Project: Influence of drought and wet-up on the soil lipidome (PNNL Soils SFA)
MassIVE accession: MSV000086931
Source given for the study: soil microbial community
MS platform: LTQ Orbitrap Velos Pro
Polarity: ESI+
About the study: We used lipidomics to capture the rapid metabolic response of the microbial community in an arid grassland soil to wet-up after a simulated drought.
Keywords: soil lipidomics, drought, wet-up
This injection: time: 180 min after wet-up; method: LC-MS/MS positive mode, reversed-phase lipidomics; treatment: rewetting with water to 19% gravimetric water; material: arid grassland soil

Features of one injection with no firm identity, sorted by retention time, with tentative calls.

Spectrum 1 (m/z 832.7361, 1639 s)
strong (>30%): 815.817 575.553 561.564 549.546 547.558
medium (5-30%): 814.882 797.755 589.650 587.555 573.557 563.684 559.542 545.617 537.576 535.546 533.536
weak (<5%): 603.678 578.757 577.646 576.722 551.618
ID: Tentative composition C52H98NO6+.

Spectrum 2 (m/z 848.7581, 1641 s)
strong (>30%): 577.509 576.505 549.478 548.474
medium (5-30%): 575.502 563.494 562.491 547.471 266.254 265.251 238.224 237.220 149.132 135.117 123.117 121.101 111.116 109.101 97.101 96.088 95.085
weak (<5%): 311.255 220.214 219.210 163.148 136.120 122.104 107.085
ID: Tentative composition C53H100NO6+. The selected precursor is its M+2 isotope peak.

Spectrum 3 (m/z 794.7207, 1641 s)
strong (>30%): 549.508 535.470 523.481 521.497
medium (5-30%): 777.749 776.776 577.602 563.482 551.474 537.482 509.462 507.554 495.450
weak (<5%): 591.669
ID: Composition C49H96NO6+; not identified further.

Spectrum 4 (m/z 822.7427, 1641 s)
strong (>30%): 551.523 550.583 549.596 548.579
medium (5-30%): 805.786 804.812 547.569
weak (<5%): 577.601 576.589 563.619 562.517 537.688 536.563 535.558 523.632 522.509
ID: Tentative composition C51H98NO6+. The selected precursor is its M+2 isotope peak.

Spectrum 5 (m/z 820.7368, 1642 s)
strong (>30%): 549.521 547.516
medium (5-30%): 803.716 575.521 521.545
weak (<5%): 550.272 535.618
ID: Tentative composition C51H98NO6+.

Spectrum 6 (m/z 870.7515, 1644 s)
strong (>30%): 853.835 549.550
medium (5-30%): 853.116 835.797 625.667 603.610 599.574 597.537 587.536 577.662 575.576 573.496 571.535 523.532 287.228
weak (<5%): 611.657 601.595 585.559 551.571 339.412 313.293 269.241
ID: Peaks explained: 599.574 C41H75O2+, 587.536 C39H71O3+, 577.662 C41H85+, 575.576 C39H75O2+. Tentative composition C55H100NO6+.

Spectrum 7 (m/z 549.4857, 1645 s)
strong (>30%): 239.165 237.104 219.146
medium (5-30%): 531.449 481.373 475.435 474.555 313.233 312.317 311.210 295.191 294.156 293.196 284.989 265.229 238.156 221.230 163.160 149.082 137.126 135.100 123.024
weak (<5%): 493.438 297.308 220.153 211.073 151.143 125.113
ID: Composition C35H65O4+; not identified further. A better scan would help confirm this.

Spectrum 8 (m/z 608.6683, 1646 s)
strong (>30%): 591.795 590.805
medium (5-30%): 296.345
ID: Likely inorganic or metal-containing ion. (p = 0.80)

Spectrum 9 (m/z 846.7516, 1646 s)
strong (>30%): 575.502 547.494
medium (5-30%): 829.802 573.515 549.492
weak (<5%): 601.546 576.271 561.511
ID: Assigned ions: 575.502 C37H67O4+, 547.494 C32H67O6+. Tentative composition C53H100NO6+.

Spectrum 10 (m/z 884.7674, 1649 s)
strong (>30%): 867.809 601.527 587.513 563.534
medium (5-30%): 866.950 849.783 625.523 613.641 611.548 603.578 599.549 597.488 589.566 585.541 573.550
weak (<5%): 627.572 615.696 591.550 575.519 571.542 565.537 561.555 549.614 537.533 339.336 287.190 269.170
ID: Tentative composition C56H102NO6+.

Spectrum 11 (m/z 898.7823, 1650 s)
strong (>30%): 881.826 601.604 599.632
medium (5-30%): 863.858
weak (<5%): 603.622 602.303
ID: Tentative composition C57H104NO6+.

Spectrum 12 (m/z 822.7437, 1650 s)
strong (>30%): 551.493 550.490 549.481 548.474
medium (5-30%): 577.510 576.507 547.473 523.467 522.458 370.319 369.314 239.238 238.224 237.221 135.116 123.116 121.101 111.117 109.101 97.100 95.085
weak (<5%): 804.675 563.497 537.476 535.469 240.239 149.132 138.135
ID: Tentative composition C51H98NO6+. The selected precursor is its M+2 isotope peak.

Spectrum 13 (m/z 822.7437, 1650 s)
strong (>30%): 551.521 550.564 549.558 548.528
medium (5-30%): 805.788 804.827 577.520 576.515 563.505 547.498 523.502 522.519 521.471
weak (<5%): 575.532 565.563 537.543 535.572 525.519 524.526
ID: Composition C51H98NO6+; not identified further. The selected precursor is its M+2 isotope peak.

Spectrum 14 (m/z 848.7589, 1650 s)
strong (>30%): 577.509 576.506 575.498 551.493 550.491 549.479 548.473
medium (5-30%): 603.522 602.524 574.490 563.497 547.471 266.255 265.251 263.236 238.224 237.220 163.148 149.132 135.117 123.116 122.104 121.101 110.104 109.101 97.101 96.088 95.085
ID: Tentative composition C53H100NO6+. The selected precursor is its M+2 isotope peak.

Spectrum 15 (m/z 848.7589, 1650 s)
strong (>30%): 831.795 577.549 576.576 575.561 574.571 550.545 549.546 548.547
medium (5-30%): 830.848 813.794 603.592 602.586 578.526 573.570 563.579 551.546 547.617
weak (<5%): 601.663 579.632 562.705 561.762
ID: Tentative composition C53H100NO6+. The selected precursor is its M+2 isotope peak.

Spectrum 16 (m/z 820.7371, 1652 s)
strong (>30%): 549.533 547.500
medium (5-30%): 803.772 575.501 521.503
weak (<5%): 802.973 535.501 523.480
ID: Tentative composition C51H98NO6+. A better scan would help confirm this.

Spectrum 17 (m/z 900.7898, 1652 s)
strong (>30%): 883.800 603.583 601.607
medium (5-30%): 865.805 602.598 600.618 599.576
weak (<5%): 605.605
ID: Tentative composition C57H104NO6+. The selected precursor is its M+2 isotope peak.

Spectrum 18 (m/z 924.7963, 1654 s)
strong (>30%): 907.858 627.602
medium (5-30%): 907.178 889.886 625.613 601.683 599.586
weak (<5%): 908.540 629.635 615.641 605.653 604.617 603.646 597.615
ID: Tentative composition C59H106NO6+. A better scan would help confirm this. Much of the strong signal is not assigned to this ion.

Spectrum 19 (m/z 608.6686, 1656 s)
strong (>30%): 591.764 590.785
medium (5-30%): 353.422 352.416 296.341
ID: Tentative composition C41H86NO+.
